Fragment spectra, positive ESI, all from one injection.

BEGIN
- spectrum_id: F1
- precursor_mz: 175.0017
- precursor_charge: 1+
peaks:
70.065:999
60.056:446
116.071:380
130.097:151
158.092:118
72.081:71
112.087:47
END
Tentative composition C5H4KN4O+. This ion alone may not settle the call. Some main peaks are unassigned, so the spectrum may be mixed. Elutes at 0.3 min.

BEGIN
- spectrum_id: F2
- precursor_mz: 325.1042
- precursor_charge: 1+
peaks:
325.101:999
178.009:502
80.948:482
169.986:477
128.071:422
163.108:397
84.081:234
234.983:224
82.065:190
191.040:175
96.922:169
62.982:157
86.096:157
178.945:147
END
Fragments with one fitting formula: 128.071 C6H10NO2+, 86.096 C5H12N+, 84.081 C5H10N+, 82.065 C5H8N+. Possible markers: 86.096 (leucine or isoleucine immonium), 84.081 (lysine or pipecolate immonium). Elutes at 0.3 min.

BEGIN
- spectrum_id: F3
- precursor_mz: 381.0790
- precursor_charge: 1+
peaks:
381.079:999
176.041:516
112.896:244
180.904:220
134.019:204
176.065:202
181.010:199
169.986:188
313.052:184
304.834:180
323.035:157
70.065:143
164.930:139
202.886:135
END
Likely inorganic or metal-containing ion. A better scan would help confirm this. (p = 0.78). Elutes at 0.3 min.

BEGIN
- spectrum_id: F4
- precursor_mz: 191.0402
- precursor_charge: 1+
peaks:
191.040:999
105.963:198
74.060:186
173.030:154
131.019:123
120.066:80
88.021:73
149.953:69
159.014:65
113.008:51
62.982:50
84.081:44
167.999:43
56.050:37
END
Losses from the precursor: H2O to 173.030, CH4O to 159.014, C2H4O2 to 131.019. Fragments with one fitting formula: 120.066 C4H10NO3+. Elutes at 0.3 min.

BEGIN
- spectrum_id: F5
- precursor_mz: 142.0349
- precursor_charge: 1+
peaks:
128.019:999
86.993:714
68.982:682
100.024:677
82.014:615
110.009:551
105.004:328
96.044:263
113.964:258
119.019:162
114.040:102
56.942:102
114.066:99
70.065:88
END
Reads as magnesium adduct ion (MgC4H8NO3+). (p = 0.62). Elutes at 0.3 min.

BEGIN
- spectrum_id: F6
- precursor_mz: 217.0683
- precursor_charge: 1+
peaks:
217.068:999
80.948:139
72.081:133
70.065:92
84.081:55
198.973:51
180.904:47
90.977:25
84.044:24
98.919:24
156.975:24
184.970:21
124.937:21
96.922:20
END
Likely inorganic or metal-containing ion. A better scan would help confirm this. (p = 0.78). Elutes at 0.3 min.

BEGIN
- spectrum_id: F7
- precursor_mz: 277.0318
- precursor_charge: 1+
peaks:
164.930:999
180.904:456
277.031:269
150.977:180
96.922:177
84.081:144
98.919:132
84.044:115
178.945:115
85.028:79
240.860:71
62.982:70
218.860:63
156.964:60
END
Likely inorganic or metal-containing ion. (p = 0.80). Elutes at 0.3 min.

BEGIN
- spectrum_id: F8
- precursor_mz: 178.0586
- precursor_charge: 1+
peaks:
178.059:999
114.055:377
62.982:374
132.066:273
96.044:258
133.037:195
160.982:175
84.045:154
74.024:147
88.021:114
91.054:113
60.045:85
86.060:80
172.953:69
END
Losses from the precursor: CH3NO to 133.037. Fragments: 114.055 C5H8NO2+, 96.044 C5H6NO+. [M+Na]+ of C6H9N3O2, probably histidine, NC(Cc1c[nH]cn1)C(=O)O. Elutes at 0.3 min.

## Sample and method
Species: Mus musculus
Mass spectrometer: Q Exactive
Preparation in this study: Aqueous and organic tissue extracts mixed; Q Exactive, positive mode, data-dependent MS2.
Material: oesophagus tissue
Extract: aqueous and organic extracts mixed
Method: Q Exactive, positive mode, ddMS2
Project: Mice GIMap Oesophagus Positive
Repository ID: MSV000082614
